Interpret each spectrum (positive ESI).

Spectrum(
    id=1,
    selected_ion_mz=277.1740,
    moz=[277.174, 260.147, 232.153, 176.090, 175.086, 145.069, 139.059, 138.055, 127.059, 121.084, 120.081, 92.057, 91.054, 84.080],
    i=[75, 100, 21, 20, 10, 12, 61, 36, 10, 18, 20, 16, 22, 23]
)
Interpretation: Ion formula probably C15H22N3O2+. What was isolated is the M+1 isotope of that ion. It comes off at 307 s.

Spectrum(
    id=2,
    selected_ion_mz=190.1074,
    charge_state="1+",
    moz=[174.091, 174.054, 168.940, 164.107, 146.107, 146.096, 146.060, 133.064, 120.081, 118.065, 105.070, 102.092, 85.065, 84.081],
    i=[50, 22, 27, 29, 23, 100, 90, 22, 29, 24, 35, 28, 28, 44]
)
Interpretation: Ion formula probably C8H16NO4+. Much of the strong signal is not assigned to this ion. It comes off at 311 s.

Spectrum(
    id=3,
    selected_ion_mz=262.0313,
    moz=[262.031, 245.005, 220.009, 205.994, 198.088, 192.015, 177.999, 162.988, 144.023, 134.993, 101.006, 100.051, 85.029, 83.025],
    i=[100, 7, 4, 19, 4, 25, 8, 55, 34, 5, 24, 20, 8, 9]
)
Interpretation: Ion formula probably C8H12N3O3S2+. It comes off at 331 s.
Assigned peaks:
83.025 = C3H3N2O+ loss of C5H9NO2S2
85.029 = C4H5O2+ loss of C4H7N3OS2
100.051 = C3H6N3O+ loss of C5H6O2S2
101.006 = C4H5OS+ loss of C4H7N3O2S
134.993 = C4H7OS2+ loss of C4H5N3O2
144.023 = C4H6N3OS+ loss of C4H6O2S
162.988 = C5H7O2S2+ loss of C3H5N3O
177.999 = C5H8NO2S2+ loss of C3H4N2O
192.015 = C6H10NO2S2+ loss of C2H2N2O
198.088 = C8H12N3O3+ loss of S2
205.994 = C6H8NO3S2+ loss of C2H4N2
220.009 = C7H10NO3S2+ loss of CH2N2
245.005 = C8H9N2O3S2+ loss of NH3
262.031 = C8H12N3O3S2+ (precursor)

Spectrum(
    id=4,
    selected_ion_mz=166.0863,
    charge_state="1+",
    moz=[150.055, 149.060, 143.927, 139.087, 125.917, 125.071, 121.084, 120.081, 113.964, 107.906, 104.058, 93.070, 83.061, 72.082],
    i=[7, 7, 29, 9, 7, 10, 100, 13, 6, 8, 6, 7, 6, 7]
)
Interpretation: Ion C9H12NO2+, likely [M+H]+ of C9H11NO2; structure open. Much of the strong signal is not assigned to this ion. It comes off at 335 s.

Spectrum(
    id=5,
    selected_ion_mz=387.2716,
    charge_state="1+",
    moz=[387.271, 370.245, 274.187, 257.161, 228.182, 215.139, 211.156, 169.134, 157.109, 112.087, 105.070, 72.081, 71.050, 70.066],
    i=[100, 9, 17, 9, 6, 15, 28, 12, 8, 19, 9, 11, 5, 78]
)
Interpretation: Ion C17H35N6O4+, likely [M+H]+ of C17H34N6O4; structure open. Likely class: Polypeptides. It comes off at 337 s.
Ranked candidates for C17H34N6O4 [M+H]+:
Arg-Val-Ile, CCC(C)C(NC(=O)C(NC(=O)C(N)CCCN=C(N)N)C(C)C)C(=O)O (0.17)
Arg-Val-Leu, CC(C)CC(NC(=O)C(NC(=O)C(N)CCCN=C(N)N)C(C)C)C(=O)O (0.09)
none of these (0.74)
Assigned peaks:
70.066 = C4H8N+
71.050 = C4H7O+
72.081 = C4H10N+
105.070 = C8H9+
112.087 = C5H10N3+
157.109 = C6H13N4O+
169.134 = C9H17N2O+
211.156 = C10H19N4O+ loss of C7H16N2O3
215.139 = C10H19N2O3+ loss of C7H16N4O
228.182 = C10H22N5O+ loss of C7H13NO3
257.161 = C11H21N4O3+ loss of C6H14N2O
274.187 = C11H24N5O3+ loss of C6H11NO
370.245 = C17H32N5O4+ loss of NH3
387.271 = C17H35N6O4+ (precursor)

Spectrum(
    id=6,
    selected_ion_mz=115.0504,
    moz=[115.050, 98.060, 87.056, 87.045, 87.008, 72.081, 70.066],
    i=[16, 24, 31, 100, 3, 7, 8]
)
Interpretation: Ion C4H7N2O2+, likely [M+H]+ of C4H6N2O2; structure open. It comes off at 337 s.

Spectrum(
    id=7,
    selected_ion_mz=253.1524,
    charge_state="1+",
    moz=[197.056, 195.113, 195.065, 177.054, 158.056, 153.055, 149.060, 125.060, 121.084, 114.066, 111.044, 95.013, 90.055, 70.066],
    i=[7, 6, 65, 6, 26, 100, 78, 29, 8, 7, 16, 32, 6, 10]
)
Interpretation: Ion C11H22N2NaO3+, likely [M+Na]+ of C11H22N2O3; structure open. Likely class: Carboxylic acids and derivatives. Another ion of the same compound would help confirm this. It comes off at 322 s.
Assigned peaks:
70.066 = C4H8N+ loss of C7H14NNaO3
90.055 = C3H8NO2+ loss of C8H14NNaO
95.013 = C5H3O2+ loss of C6H19N2NaO
111.044 = C6H7O2+ loss of C5H15N2NaO
125.060 = C7H9O2+ loss of C4H13N2NaO

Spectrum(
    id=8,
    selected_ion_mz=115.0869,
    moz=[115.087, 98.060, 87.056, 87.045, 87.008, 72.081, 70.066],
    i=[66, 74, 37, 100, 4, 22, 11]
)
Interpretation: Ion C5H11N2O+, likely [M+H]+ of C5H10N2O; structure open. It comes off at 327 s.
Ranked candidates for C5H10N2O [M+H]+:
1,3-diazepan-2-one, O=C1NCCCCN1 (0.16)
pyrrolidine-1-carboxamide, NC(=O)N1CCCC1 (0.08)
none of these (0.76)
Assigned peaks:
70.066 = C4H8N+ loss of CH3NO
72.081 = C4H10N+ loss of HNCO
87.056 = C3H7N2O+ loss of C2H4
98.060 = C5H8NO+ loss of NH3
115.087 = C5H11N2O+ (precursor)

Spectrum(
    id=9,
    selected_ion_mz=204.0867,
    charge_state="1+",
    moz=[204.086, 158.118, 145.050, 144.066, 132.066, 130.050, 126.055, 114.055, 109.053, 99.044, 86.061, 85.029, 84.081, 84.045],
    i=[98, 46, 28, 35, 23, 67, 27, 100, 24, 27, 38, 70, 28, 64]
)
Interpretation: Ion C8H14NO5+, likely [M+H]+ of C8H13NO5; structure open. It comes off at 332 s.
Ranked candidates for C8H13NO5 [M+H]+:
2-(propanoylamino)pentanedioic acid, CCC(=O)NC(CCC(=O)O)C(=O)O (0.16)
none of these (0.84)
Assigned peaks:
84.045 = C4H6NO+ loss of C4H8O4
84.081 = C5H10N+ loss of C3H4O5
85.029 = C4H5O2+ loss of C4H9NO3
86.061 = C4H8NO+ loss of C4H6O4
99.044 = C5H7O2+ loss of C3H7NO3
109.053 = C6H7NO+•
114.055 = C5H8NO2+ loss of C3H6O3
126.055 = C6H8NO2+ loss of C2H6O3
130.050 = C5H8NO3+ loss of C3H6O2
132.066 = C5H10NO3+ loss of C3H4O2
144.066 = C6H10NO3+ loss of C2H4O2
145.050 = C6H9O4+ loss of C2H5NO
204.086 = C8H14NO5+ (precursor)

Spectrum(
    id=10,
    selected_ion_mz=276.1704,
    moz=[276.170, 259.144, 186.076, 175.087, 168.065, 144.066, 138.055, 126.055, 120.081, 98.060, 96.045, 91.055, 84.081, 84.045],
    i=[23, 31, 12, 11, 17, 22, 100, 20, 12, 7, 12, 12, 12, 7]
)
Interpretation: Ion C15H22N3O2+, likely [M+H]+ of C15H21N3O2; structure open. This scan alone may not settle the call. It comes off at 301 s.
Ranked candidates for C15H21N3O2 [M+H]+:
3-(4-aminobutyl)-6-benzylpiperazine-2,5-dione, NCCCCC1NC(=O)C(Cc2ccccc2)NC1=O (0.14)
CC(C)(N)CC1NC(=O)C(Cc2ccccc2)NC1=O (in silico) (0.04)
none of these (0.82)
Assigned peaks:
84.045 = C4H6NO+ loss of C11H16N2O
84.081 = C5H10N+ loss of C10H12N2O2
91.055 = C7H7+ loss of C8H15N3O2
96.045 = C5H6NO+ loss of C10H16N2O
98.060 = C5H8NO+ loss of C10H14N2O
120.081 = C8H10N+ loss of C7H12N2O2
126.055 = C6H8NO2+ loss of C9H14N2
138.055 = C7H8NO2+ loss of C8H14N2
175.087 = C10H11N2O+ loss of C5H11NO
259.144 = C15H19N2O2+ loss of NH3
276.170 = C15H22N3O2+ (precursor)

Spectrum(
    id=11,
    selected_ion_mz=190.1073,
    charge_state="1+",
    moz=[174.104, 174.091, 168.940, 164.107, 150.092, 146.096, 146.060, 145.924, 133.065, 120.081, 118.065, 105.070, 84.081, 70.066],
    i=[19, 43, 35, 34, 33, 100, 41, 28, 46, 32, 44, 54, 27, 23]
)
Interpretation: Ion formula probably C8H16NO4+. Much of the strong signal is not assigned to this ion. It comes off at 336 s.

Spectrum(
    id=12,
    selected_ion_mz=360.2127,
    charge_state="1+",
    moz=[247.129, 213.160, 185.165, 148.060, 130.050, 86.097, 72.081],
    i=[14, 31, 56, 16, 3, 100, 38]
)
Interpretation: Tentatively Ile-Val-Glu, CCC(C)C(N)C(=O)NC(C(=O)NC(CCC(=O)O)C(=O)O)C(C)C or a related isomer (C16H29N3O6, [M+H]+). Likely class: Polypeptides. It comes off at 329 s.
Ranked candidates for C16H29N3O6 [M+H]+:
Ile-Val-Glu, CCC(C)C(N)C(=O)NC(C(=O)NC(CCC(=O)O)C(=O)O)C(C)C (0.31)
Leu-Val-Glu, CC(C)CC(N)C(=O)NC(C(=O)NC(CCC(=O)O)C(=O)O)C(C)C (0.06)
Val-Ile-Glu, CCC(C)C(NC(=O)C(N)C(C)C)C(=O)NC(CCC(=O)O)C(=O)O (0.04)
none of these (0.59)
Assigned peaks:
72.081 = C4H10N+
86.097 = C5H12N+
148.060 = C5H10NO4+
185.165 = C10H21N2O+ loss of C6H9NO5
213.160 = C11H21N2O2+ loss of C5H9NO4
247.129 = C10H19N2O5+ loss of C6H11NO

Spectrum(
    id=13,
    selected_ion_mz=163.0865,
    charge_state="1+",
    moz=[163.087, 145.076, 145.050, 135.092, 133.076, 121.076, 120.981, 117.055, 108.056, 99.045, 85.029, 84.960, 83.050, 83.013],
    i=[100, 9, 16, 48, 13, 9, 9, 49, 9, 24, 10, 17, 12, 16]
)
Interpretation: Ion formula probably C9H11N2O+. Possibly formed in the source. It comes off at 300 s.

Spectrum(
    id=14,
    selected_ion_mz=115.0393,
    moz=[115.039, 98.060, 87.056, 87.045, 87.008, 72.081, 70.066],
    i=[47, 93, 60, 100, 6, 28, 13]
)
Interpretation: Neutral losses: CO to 87.045. Low-mass fragments fit 87.045 C4H7O2+, 87.008 C3H3O3+. It comes off at 325 s.

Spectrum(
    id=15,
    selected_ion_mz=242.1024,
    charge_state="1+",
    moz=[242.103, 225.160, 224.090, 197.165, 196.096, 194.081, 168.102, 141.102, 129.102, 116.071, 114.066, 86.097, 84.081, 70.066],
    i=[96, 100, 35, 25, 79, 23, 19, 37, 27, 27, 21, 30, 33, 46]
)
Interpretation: Ion formula probably C11H16NO5+. It comes off at 300 s.

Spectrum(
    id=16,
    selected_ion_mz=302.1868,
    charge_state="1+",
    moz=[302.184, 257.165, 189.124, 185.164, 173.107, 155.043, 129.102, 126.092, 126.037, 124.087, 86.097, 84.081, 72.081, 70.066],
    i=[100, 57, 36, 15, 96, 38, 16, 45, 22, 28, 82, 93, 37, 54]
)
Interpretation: Neutral losses: CH3NO to 257.165. Low-mass fragments fit 173.107 C11H13N2+, 129.102 C6H13N2O+, 126.092 C7H12NO+, 124.087 C6H10N3+, 86.097 C5H12N+, 84.081 C5H10N+, 72.081 C4H10N+, 70.066 C4H8N+. Often a marker: 86.097 (leucine or isoleucine immonium), 84.081 (lysine or pipecolate immonium), 70.066 (proline immonium); isomers are possible. Formula candidates: C17H24N3O2+ (score 0.12, explains 76%). It comes off at 321 s.

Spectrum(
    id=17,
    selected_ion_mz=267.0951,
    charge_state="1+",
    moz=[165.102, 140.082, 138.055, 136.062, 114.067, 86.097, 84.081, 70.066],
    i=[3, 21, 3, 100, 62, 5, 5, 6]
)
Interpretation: Ion formula probably C10H16N2NaO5+. Another ion of the same compound would help confirm this. It comes off at 316 s.
Assigned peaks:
70.066 = C4H8N+ loss of C6H8NNaO5
84.081 = C5H10N+ loss of C5H6NNaO5
86.097 = C5H12N+ loss of C5H4NNaO5

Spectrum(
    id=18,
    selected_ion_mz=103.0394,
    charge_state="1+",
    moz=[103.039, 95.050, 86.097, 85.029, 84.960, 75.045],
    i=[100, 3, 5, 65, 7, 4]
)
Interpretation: Ion C4H7O3+, likely [M+H]+ of C4H6O3; structure open. This scan alone may not settle the call. It comes off at 311 s.
Ranked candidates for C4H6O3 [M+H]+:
Acetoacetic acid, CC(=O)CC(=O)O (0.15)
3-hydroxyoxolan-2-one, O=C1OCCC1O (0.05)
O=C1CC(O)CO1 (0.03)
none of these (0.77)
Assigned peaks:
75.045 = C3H7O2+ loss of CO
85.029 = C4H5O2+ loss of H2O
103.039 = C4H7O3+ (precursor)

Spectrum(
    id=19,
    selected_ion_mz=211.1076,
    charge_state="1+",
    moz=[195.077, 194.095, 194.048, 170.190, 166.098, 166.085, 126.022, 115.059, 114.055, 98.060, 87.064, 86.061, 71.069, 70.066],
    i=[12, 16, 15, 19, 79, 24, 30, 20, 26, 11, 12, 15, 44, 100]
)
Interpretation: Ion C10H15N2O3+, likely [M+H]+ of C10H14N2O3; structure open. It comes off at 328 s.

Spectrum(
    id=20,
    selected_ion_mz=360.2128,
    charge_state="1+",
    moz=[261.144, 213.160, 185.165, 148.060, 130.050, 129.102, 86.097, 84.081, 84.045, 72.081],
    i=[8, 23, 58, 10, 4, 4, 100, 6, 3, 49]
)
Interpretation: Tentatively Ile-Val-Glu, CCC(C)C(N)C(=O)NC(C(=O)NC(CCC(=O)O)C(=O)O)C(C)C or a related isomer (C16H29N3O6, [M+H]+). It comes off at 303 s.
Ranked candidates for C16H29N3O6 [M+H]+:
Ile-Val-Glu, CCC(C)C(N)C(=O)NC(C(=O)NC(CCC(=O)O)C(=O)O)C(C)C (0.30)
Leu-Val-Glu, CC(C)CC(N)C(=O)NC(C(=O)NC(CCC(=O)O)C(=O)O)C(C)C (0.06)
Val-Ile-Glu, CCC(C)C(NC(=O)C(N)C(C)C)C(=O)NC(CCC(=O)O)C(=O)O (0.04)
none of these (0.60)
Assigned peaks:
72.081 = C4H10N+
84.081 = C5H10N+
86.097 = C5H12N+
148.060 = C5H10NO4+
185.165 = C10H21N2O+ loss of C6H9NO5
213.160 = C11H21N2O2+ loss of C5H9NO4
261.144 = C11H21N2O5+ loss of C5H9NO

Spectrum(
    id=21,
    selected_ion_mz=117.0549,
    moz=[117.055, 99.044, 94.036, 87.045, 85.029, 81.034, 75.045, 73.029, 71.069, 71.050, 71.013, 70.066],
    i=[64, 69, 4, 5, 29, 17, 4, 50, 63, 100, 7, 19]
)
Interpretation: Neutral losses: H2O to 99.044, CH4O to 85.029, 2 H2O to 81.034, CH2O2 to 71.050. Low-mass fragments fit 99.044 C5H7O2+, 85.029 C4H5O2+, 73.029 C3H5O2+, 71.050 C4H7O+, 71.013 C3H3O2+. It comes off at 300 s.

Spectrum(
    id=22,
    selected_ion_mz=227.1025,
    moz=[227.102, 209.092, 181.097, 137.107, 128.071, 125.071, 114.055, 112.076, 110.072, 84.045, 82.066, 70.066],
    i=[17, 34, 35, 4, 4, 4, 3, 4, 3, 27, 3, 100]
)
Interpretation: Tentatively Cyclo(Pro-Glu), O=C(O)CCC1NC(=O)C2CCCN2C1=O or a related isomer (C10H14N2O4, [M+H]+). It comes off at 320 s.
Ranked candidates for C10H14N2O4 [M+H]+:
Cyclo(Pro-Glu), O=C(O)CCC1NC(=O)C2CCCN2C1=O (0.37)
CC(C(=O)O)N1CC(=O)N2CCCC2C1=O (0.04)
none of these (0.59)
Assigned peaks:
70.066 = C4H8N+ loss of C6H7NO4
84.045 = C4H6NO+ loss of C6H9NO3
181.097 = C9H13N2O2+ loss of CH2O2
209.092 = C10H13N2O3+ loss of H2O
227.102 = C10H15N2O4+ (precursor)

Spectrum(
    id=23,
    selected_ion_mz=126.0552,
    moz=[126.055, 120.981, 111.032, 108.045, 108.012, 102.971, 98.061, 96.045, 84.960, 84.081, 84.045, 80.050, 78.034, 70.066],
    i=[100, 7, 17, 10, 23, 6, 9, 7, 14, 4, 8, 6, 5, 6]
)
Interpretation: Ion C6H8NO2+, likely [M+H]+ of C6H7NO2; structure open. It comes off at 313 s.
Ranked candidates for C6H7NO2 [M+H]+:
1-(3-hydroxy-1H-pyrrol-2-yl)ethanone, CC(=O)c1[nH]ccc1O (0.04)
CC(=O)c1cc[nH]c1O (in silico) (0.04)
1-(5-hydroxy-1H-pyrrol-2-yl)ethanone, CC(=O)c1ccc(O)[nH]1 (0.04)
none of these (0.88)
Assigned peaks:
70.066 = C4H8N+ loss of C2O2
78.034 = C5H4N+ loss of CH4O2
80.050 = C5H6N+ loss of CH2O2
84.045 = C4H6NO+ loss of C2H2O
96.045 = C5H6NO+ loss of CH2O
98.061 = C5H8NO+ loss of CO
108.045 = C6H6NO+ loss of H2O
111.032 = C5H5NO2+•
126.055 = C6H8NO2+ (precursor)

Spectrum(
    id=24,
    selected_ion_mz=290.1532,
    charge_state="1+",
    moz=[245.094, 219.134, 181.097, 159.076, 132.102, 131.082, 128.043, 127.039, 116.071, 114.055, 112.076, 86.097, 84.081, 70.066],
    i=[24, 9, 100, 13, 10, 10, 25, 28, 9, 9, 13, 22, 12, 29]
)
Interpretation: Low-mass fragments fit 159.076 C6H11N2O3+, 132.102 C6H14NO2+, 131.082 C5H11N2O2+, 127.039 C6H7O3+, 116.071 C5H10NO2+, 114.055 C5H8NO2+, 112.076 C6H10NO+, 86.097 C5H12N+, 84.081 C5H10N+, 70.066 C4H8N+. Often a marker: 86.097 (leucine or isoleucine immonium), 70.066 (proline immonium); isomers are possible. Formula candidates: C12H24N3O3S+ (score 0.34, explains 79%). It comes off at 334 s.

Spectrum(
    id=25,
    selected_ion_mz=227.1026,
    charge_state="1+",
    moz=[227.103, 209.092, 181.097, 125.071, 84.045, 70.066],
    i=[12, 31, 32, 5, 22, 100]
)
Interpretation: Tentatively Cyclo(Pro-Glu), O=C(O)CCC1NC(=O)C2CCCN2C1=O or a related isomer (C10H14N2O4, [M+H]+). It comes off at 346 s.
Ranked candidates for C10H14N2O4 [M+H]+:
Cyclo(Pro-Glu), O=C(O)CCC1NC(=O)C2CCCN2C1=O (0.37)
CC(C(=O)O)N1CC(=O)N2CCCC2C1=O (0.04)
none of these (0.59)
Assigned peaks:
70.066 = C4H8N+ loss of C6H7NO4
84.045 = C4H6NO+ loss of C6H9NO3
125.071 = C6H9N2O+ loss of C4H6O3
181.097 = C9H13N2O2+ loss of CH2O2
209.092 = C10H13N2O3+ loss of H2O
227.103 = C10H15N2O4+ (precursor)

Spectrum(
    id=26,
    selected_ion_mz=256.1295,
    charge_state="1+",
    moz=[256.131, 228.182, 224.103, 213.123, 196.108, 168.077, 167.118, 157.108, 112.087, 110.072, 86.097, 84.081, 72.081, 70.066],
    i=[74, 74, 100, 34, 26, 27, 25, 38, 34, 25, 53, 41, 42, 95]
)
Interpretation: Ion formula probably C11H18N3O4+. Another ion of the same compound would help confirm this. It comes off at 324 s.
Assigned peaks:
70.066 = C4H8N+ loss of C7H10N2O4
72.081 = C4H10N+ loss of C7H8N2O4
84.081 = C5H10N+ loss of C6H8N2O4
86.097 = C5H12N+ loss of C6H6N2O4
110.072 = C5H8N3+ loss of C6H10O4
112.087 = C5H10N3+ loss of C6H8O4
167.118 = C9H15N2O+ loss of C2H3NO3
168.077 = C7H10N3O2+ loss of C4H8O2
196.108 = C9H14N3O2+ loss of C2H4O2
213.123 = C10H17N2O3+ loss of HNCO
224.103 = C10H14N3O3+ loss of CH4O
256.131 = C11H18N3O4+ (precursor)

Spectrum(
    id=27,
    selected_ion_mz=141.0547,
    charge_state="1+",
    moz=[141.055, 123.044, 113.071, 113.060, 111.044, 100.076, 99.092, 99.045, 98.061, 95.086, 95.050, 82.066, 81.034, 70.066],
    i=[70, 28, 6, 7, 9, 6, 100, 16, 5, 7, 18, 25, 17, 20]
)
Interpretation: Neutral losses: H2O to 123.044, C2H2O to 99.045, CH2O2 to 95.050, C2H4O2 to 81.034. Low-mass fragments fit 123.044 C7H7O2+, 113.060 C6H9O2+, 111.044 C6H7O2+, 99.045 C5H7O2+, 95.050 C6H7O+, 81.034 C5H5O+. It comes off at 339 s.

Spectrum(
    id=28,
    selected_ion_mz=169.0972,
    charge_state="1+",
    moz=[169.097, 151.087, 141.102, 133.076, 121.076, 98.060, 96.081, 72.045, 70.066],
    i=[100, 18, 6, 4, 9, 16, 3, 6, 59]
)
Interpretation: Tentatively Cyclo(-Ala-Pro), CC1N=C(O)C2CCCN2C1=O (C8H12N2O2, [M+H]+). Likely class: Carboxylic acids and derivatives. It comes off at 338 s.
Ranked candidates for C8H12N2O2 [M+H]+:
Cyclo(-Ala-Pro), CC1N=C(O)C2CCCN2C1=O (0.70)
none of these (0.30)
Assigned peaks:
70.066 = C4H8N+ loss of C4H5NO2
72.045 = C3H6NO+ loss of C5H7NO
96.081 = C6H10N+ loss of C2H3NO2
98.060 = C5H8NO+ loss of C3H5NO
121.076 = C7H9N2+ loss of CH4O2
133.076 = C8H9N2+ loss of 2 H2O
141.102 = C7H13N2O+ loss of CO
151.087 = C8H11N2O+ loss of H2O
169.097 = C8H13N2O2+ (precursor)

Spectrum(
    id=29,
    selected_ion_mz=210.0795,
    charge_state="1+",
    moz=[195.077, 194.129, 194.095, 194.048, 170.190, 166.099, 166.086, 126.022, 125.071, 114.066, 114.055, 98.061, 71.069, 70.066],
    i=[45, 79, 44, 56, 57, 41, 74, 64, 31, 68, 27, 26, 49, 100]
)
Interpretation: Ion formula probably C7H16NO4S+. This scan alone may not settle the call. It comes off at 302 s.

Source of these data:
MS platform: Q Exactive
Sample metadata: run type: medium control; extract: methanol; medium: SY
Study: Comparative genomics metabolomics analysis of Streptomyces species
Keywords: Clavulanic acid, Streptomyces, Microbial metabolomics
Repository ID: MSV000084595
